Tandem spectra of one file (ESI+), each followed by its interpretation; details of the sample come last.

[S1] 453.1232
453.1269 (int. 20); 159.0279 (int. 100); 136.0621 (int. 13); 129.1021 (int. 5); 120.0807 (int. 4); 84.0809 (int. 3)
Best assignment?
Ion C16H22N4NaO10+, likely [M+Na]+ of C16H22N4O10; structure open. tR 0.5 min.
Assigned peaks: 453.1269: C16H22N4NaO10+ (precursor); 159.0279: C5H4N4NaO+; 129.1021: C6H13N2O+

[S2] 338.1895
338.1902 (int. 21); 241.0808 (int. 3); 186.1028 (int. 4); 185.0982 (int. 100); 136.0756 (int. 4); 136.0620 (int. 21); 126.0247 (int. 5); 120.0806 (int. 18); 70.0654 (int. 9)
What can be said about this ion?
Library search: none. Ranked ion formulas (unconfirmed): C17H28N3O2S+, score 0.64. If right, neutral C17H27N3O2S, [M+H]+. Assuming C17H28N3O2S+: fragment formulas: 136.0756 C8H10NO+, 120.0806 C8H10N+, 70.0654 C4H8N+. tR 0.5 min.

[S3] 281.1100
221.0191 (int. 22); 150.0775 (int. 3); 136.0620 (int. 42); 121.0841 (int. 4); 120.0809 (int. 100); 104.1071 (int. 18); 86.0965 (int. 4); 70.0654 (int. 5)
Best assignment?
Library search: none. No formula scored well. By mass alone: 136.0620 C5H6N5+, 120.0809 C8H10N+, 104.1071 C5H14NO+. Commonly read as 136.0620 (protonated adenine), 120.0809 (phenylalanine immonium), 104.1071 (choline), though other structures fit. tR 0.5 min.

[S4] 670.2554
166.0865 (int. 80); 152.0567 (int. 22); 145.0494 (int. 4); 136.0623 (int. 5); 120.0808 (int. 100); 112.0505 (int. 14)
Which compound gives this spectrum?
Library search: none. No formula scored well. By mass alone: 120.0808 C8H10N+, 112.0505 C4H6N3O+. Commonly read as 120.0808 (phenylalanine immonium), though other structures fit. tR 0.5 min.

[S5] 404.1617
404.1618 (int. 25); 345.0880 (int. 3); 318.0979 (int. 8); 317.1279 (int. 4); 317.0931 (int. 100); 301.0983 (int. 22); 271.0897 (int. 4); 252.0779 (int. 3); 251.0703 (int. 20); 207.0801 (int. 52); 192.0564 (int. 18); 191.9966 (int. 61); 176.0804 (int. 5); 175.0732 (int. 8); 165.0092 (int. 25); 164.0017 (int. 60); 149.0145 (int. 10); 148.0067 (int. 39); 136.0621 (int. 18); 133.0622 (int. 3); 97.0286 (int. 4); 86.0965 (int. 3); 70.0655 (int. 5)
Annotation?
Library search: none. No formula scored well. By mass alone: 136.0621 C5H6N5+, 70.0655 C4H8N+. Commonly read as 136.0621 (protonated adenine), though other structures fit. tR 0.5 min.

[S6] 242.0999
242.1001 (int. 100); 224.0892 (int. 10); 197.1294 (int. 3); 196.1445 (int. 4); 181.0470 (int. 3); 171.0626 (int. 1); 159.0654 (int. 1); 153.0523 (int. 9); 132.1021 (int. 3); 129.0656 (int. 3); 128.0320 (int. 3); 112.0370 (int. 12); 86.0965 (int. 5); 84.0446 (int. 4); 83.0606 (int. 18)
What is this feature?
[M+Na]+ of C9H17NO5, probably pantothenic acid, CC(C)(CO)C(O)C(=O)NCCC(=O)O. Likely class: Organooxygen compounds. tR 0.5 min.
Assigned peaks: 242.1001: C9H17NNaO5+ (precursor); 224.0892: C9H15NNaO4+ (H2O lost); 181.0470: C7H10NaO4+ (C2H7NO lost); 153.0523: C6H10NaO3+ (C3H7NO2 lost); 132.1021: C6H14NO2+; 128.0320: C3H7NNaO3+; 112.0370: C3H7NNaO2+; 86.0965: C5H12N+; 84.0446: C4H6NO+
Ranked candidates for C9H17NO5 [M+Na]+: pantothenic acid, CC(C)(CO)C(O)C(=O)NCCC(=O)O: 87%; not listed: 13%

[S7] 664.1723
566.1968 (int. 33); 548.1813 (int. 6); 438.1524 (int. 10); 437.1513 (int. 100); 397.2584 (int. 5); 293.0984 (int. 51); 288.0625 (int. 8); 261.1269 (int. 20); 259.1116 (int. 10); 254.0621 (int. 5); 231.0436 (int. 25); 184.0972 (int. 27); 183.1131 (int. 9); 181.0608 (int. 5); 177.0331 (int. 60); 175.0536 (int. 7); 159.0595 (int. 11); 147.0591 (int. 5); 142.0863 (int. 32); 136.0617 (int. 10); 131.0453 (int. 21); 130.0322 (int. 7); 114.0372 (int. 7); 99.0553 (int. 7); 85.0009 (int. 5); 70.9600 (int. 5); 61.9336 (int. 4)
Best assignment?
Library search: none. No formula scored well. Losses from the precursor: H3PO4 to 566.1968. By mass alone: 142.0863 C7H12NO2+, 136.0617 C5H6N5+, 99.0553 C4H7N2O+. tR 0.5 min.

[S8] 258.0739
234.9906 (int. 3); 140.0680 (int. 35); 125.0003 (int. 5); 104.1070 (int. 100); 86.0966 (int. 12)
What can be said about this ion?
[M+K]+ of C9H17NO5, probably pantothenic acid, CC(C)(CO)C(O)C(=O)NCCC(=O)O. Another ion of the same compound would help confirm this. tR 0.5 min.
Assigned peaks: 125.0003: C4H6KO2+; 104.1070: C5H14NO+; 86.0966: C5H12N+

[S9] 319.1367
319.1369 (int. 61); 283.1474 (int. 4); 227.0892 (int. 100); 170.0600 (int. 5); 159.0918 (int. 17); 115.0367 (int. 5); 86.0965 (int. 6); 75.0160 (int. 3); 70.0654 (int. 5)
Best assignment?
Best ion formula, uncertain: C12H24NaO8+. This scan alone may not settle the call. tR 0.5 min.
Assigned peaks: 319.1369: C12H24NaO8+ (precursor); 227.0892: C9H16NaO5+ (C3H8O3 lost); 115.0367: C3H8NaO3+

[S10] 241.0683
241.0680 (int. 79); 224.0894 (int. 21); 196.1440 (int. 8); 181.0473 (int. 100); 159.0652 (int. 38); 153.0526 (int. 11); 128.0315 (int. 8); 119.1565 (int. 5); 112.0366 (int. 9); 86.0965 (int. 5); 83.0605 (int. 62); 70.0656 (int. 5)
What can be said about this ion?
[M+Na]+ of C9H14O6, probably triacetin, CC(=O)OCC(COC(C)=O)OC(C)=O. tR 0.5 min.
Assigned peaks: 241.0680: C9H14NaO6+ (precursor); 181.0473: C7H10NaO4+ (C2H4O2 lost); 159.0652: C7H11O4+ (C2H3NaO2 lost); 153.0526: C6H10NaO3+ (C3H4O3 lost)
Ranked candidates for C9H14O6 [M+Na]+: triacetin, CC(=O)OCC(COC(C)=O)OC(C)=O: 83%; not listed: 17%

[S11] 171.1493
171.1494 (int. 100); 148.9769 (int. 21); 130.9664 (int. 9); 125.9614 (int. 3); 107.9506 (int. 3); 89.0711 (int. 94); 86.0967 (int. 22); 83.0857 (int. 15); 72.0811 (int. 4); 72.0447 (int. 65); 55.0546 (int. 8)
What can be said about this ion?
Ion C9H19N2O+, likely [M+H]+ of C9H18N2O; structure open. tR 0.6 min.
Assigned peaks: 171.1494: C9H19N2O+ (precursor); 89.0711: C3H9N2O+ (C6H10 lost); 86.0967: C5H12N+ (C4H7NO lost); 83.0857: C6H11+ (C3H8N2O lost); 72.0811: C4H10N+ (C5H9NO lost); 72.0447: C3H6NO+ (C6H13N lost); 55.0546: C4H7+
Ranked candidates for C9H18N2O [M+H]+: 3-Cyclohexyl-1,1-dimethylurea, CN(C)C(=O)NC1CCCCC1: 27%; not listed: 73%

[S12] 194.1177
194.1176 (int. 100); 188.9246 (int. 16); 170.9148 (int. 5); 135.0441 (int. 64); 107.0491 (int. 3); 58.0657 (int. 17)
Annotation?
Tentatively (4-carboxyphenyl)methyl-trimethylazanium, C[N+](C)(C)Cc1ccc(C(=O)O)cc1 or a related isomer (C11H16NO2, [M]+). Likely class: Benzene and substituted derivatives. tR 0.6 min.
Assigned peaks: 194.1176: C11H16NO2+ (precursor); 135.0441: C8H7O2+ (C3H9N lost); 107.0491: C7H7O+ (C4H9NO lost); 58.0657: C3H8N+
Ranked candidates for C11H16NO2 [M]+: (4-carboxyphenyl)methyl-trimethylazanium, C[N+](C)(C)Cc1ccc(C(=O)O)cc1: 43%; (3-carboxyphenyl)methyl-trimethylazanium, C[N+](C)(C)Cc1cccc(C(=O)O)c1: 3%; not listed: 54%

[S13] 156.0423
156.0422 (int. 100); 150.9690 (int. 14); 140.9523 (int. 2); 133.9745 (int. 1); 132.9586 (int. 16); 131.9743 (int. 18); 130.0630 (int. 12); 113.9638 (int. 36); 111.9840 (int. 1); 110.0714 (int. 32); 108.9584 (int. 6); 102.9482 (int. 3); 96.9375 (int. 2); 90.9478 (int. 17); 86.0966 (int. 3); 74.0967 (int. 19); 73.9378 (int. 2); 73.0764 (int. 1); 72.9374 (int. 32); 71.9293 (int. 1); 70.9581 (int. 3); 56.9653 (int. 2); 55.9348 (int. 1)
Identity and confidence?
Likely inorganic or metal-containing ion. This scan alone may not settle the call. tR 0.6 min.

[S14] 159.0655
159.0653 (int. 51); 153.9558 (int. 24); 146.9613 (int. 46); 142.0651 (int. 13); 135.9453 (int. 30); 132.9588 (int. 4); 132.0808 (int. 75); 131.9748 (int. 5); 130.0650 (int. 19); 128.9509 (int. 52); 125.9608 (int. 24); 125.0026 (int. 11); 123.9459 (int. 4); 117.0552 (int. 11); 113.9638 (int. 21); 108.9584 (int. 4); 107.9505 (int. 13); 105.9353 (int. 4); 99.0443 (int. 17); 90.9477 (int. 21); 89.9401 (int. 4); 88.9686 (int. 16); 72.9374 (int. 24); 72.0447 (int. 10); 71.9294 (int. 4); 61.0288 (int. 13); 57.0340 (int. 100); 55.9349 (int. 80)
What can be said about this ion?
Best ion formula, uncertain: C7H11O4+. Some main peaks are unassigned, so the spectrum may be mixed. tR 0.8 min.

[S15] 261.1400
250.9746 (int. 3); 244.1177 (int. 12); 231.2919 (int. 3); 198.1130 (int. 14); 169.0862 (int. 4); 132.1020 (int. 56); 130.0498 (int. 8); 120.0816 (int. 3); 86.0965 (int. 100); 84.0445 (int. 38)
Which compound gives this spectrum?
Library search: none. No formula scored well. By mass alone: 132.1020 C6H14NO2+, 86.0965 C5H12N+, 84.0445 C4H6NO+. Commonly read as 86.0965 (leucine or isoleucine immonium), 84.0445 (glutamate or glutamine fragment), though other structures fit. tR 0.9 min.

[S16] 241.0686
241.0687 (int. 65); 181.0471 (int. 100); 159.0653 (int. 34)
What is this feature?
Tentatively triacetin, CC(=O)OCC(COC(C)=O)OC(C)=O (C9H14O6, [M+Na]+). tR 1.1 min.
Assigned peaks: 241.0687: C9H14NaO6+ (precursor); 181.0471: C7H10NaO4+ (C2H4O2 lost); 159.0653: C7H11O4+ (C2H3NaO2 lost)
Ranked candidates for C9H14O6 [M+Na]+: triacetin, CC(=O)OCC(COC(C)=O)OC(C)=O: 58%; dimethyl 3-acetyloxypentanedioate, COC(=O)CC(CC(=O)OC)OC(C)=O: 5%; not listed: 37%

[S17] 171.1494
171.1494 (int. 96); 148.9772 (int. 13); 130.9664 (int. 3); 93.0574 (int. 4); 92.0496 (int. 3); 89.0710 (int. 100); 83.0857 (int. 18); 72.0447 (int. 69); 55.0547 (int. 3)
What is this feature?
Ion C9H19N2O+, likely [M+H]+ of C9H18N2O; structure open. tR 1.1 min.
Assigned peaks: 171.1494: C9H19N2O+ (precursor); 89.0710: C3H9N2O+ (C6H10 lost); 83.0857: C6H11+ (C3H8N2O lost); 72.0447: C3H6NO+ (C6H13N lost)
Ranked candidates for C9H18N2O [M+H]+: 3-Cyclohexyl-1,1-dimethylurea, CN(C)C(=O)NC1CCCCC1: 28%; not listed: 72%

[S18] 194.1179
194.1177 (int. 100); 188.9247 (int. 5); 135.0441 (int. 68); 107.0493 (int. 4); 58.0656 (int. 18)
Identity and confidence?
Tentatively (4-carboxyphenyl)methyl-trimethylazanium, C[N+](C)(C)Cc1ccc(C(=O)O)cc1 (C11H16NO2, [M]+). tR 1.1 min.
Assigned peaks: 194.1177: C11H16NO2+ (precursor); 135.0441: C8H7O2+ (C3H9N lost); 107.0493: C7H7O+ (C4H9NO lost); 58.0656: C3H8N+
Ranked candidates for C11H16NO2 [M]+: (4-carboxyphenyl)methyl-trimethylazanium, C[N+](C)(C)Cc1ccc(C(=O)O)cc1: 58%; (3-carboxyphenyl)methyl-trimethylazanium, C[N+](C)(C)Cc1cccc(C(=O)O)c1: 6%; not listed: 36%

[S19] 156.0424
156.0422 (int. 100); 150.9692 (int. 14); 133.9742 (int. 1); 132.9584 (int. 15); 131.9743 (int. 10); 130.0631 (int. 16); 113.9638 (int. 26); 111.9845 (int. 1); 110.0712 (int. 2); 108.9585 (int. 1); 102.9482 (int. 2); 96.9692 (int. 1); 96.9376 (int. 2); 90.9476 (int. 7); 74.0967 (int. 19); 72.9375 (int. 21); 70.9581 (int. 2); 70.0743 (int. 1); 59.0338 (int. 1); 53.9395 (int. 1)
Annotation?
Likely inorganic or metal-containing ion. This scan alone may not settle the call. tR 1.1 min.

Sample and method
Source: Mus musculus
Mass spectrometer: Q Exactive
Extract: methanol-water (1:1)
Material: pancreas
Method: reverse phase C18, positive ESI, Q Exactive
Project: ABX 3D Mouse Plates 1-16
Keywords: 3DMouse
